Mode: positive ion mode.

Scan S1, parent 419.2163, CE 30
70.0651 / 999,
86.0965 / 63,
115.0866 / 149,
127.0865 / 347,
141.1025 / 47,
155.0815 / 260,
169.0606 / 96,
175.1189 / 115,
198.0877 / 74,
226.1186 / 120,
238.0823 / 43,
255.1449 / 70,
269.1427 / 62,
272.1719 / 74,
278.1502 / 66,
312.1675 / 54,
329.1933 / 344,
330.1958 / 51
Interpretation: Fragments with one fitting formula: 169.0606 C7H9N2O3+, 155.0815 C7H11N2O2+, 127.0865 C6H11N2O+, 115.0866 C5H11N2O+, 86.0965 C5H12N+, 70.0651 C4H8N+. Candidate ion formulas, none certain: C16H32N6O5P+ (score 0.27, explains 93%). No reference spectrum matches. The spectrum may be mixed. tR 170 s.

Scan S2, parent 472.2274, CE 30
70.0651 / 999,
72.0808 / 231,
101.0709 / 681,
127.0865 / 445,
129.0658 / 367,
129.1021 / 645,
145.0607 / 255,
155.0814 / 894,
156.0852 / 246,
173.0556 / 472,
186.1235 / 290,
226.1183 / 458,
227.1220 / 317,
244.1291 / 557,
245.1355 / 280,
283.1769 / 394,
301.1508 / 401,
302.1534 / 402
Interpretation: Fragments with one fitting formula: 173.0556 C6H9N2O4+, 155.0814 C7H11N2O2+, 145.0607 C5H9N2O3+, 129.1021 C6H13N2O+, 129.0658 C5H9N2O2+, 127.0865 C6H11N2O+, 101.0709 C4H9N2O+, 72.0808 C4H10N+, 70.0651 C4H8N+. No formula scored well. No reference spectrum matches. The spectrum may be mixed. tR 171 s.

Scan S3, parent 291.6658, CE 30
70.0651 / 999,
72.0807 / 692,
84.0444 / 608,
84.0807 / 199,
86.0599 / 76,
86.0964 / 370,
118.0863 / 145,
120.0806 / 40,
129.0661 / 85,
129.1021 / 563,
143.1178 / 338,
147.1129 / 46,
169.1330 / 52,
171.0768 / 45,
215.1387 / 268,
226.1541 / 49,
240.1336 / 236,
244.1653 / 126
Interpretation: Fragments with one fitting formula: 86.0964 C5H12N+, 86.0599 C4H8NO+, 84.0807 C5H10N+, 84.0444 C4H6NO+, 72.0807 C4H10N+, 70.0651 C4H8N+. No formula scored well. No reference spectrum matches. tR 173 s.

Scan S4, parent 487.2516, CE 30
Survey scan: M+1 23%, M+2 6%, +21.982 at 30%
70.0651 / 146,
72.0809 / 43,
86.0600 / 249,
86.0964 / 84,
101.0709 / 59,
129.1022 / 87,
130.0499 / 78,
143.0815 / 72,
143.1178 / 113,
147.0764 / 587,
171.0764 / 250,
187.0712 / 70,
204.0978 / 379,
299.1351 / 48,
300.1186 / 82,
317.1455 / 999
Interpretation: Fragments with one fitting formula: 171.0764 C7H11N2O3+, 147.0764 C5H11N2O3+, 143.1178 C7H15N2O+, 143.0815 C6H11N2O2+, 130.0499 C5H8NO3+, 129.1022 C6H13N2O+, 101.0709 C4H9N2O+, 86.0964 C5H12N+, 86.0600 C4H8NO+, 70.0651 C4H8N+. No formula scored well. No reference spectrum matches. tR 172 s.

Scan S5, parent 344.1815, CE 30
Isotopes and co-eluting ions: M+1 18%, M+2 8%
70.0651 / 999 "C4H8N+",
183.1126 / 55 "C9H15N2O2+",
199.1074 / 529 "C9H15N2O3+",
227.1022 / 326 "C10H15N2O4+",
229.1179 / 285 "C10H17N2O4+",
247.1284 / 42 "C10H19N2O5+ (loss of C5H7NO)",
344.1811 / 80 "precursor"
Interpretation: Likely Pro-Glu-Val, CC(C)C(NC(=O)C(CCC(=O)O)NC(=O)C1CCCN1)C(=O)O or a close isomer (C15H25N3O6, [M+H]+). Confidence 0.77. tR 174 s.
Ranked candidates for C15H25N3O6 [M+H]+: Pro-Glu-Val, CC(C)C(NC(=O)C(CCC(=O)O)NC(=O)C1CCCN1)C(=O)O (0.77) | none of these (0.23)

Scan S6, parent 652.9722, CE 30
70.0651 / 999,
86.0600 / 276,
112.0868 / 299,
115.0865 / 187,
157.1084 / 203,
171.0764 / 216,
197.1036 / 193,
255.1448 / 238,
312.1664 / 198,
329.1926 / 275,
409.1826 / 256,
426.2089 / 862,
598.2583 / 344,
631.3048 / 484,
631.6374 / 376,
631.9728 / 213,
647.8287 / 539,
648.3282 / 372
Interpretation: Fragments with one fitting formula: 171.0764 C7H11N2O3+, 157.1084 C6H13N4O+, 115.0865 C5H11N2O+, 112.0868 C5H10N3+, 86.0600 C4H8NO+, 70.0651 C4H8N+. No formula scored well. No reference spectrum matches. The spectrum may be mixed. tR 174 s.

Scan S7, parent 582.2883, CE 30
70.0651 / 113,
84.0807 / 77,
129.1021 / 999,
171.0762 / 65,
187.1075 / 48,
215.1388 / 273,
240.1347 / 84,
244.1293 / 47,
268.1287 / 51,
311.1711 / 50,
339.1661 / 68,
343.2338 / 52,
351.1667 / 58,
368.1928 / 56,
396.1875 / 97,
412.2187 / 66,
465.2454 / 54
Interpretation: Fragments with one fitting formula: 171.0762 C7H11N2O3+, 129.1021 C6H13N2O+, 84.0807 C5H10N+, 70.0651 C4H8N+. Candidate ion formulas, none certain: C25H40N7O9+ (score 0.27, explains 100%). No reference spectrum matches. The spectrum may be mixed. tR 173 s.

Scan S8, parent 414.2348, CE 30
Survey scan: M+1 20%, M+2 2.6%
70.0651 / 274 "C4H8N+",
72.0807 / 75 "C4H10N+",
86.0963 / 54 "C5H12N+",
127.0864 / 456 "C6H11N2O+",
129.1021 / 57 "C6H13N2O+",
143.1177 / 320 "C7H15N2O+",
155.0813 / 977 "C7H11N2O2+",
171.0763 / 67 "C7H11N2O3+",
171.1126 / 149 "C8H15N2O2+",
187.1075 / 898 "C8H15N2O3+",
226.1183 / 80 "C10H16N3O3+",
226.1545 / 67 "C11H20N3O2+",
227.1021 / 67 "C10H15N2O4+",
244.1288 / 999 "C10H18N3O4+",
244.1646 / 237 "C11H22N3O3+",
301.1870 / 122 "C13H25N4O4+",
353.1819 / 166 "C16H25N4O5+ (loss of C2H7NO)",
414.2345 / 365 "precursor"
Interpretation: Likely CC(N)C(=O)NC(C(=O)NCC(=O)N1CCCC1C(=O)NC(C)C(=O)O)C(C)C or a close isomer (C18H31N5O6, [M+H]+). Confidence 0.71. tR 173 s.
Ranked candidates for C18H31N5O6 [M+H]+: CC(N)C(=O)NC(C(=O)NCC(=O)N1CCCC1C(=O)NC(C)C(=O)O)C(C)C (0.71) | none of these (0.29)

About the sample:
Organism or sample type: Lacticaseibacillus casei
Mass spectrometer: Thermo Orbitrap Exploris 120
Run details: time: 2 hours; treatment: hydrogen peroxide oxidative stress; genotype: evolved strain; medium: MRS; method: positive ion mode, reversed phase; dose: 1.5 mM; material: bacterial cells
Study: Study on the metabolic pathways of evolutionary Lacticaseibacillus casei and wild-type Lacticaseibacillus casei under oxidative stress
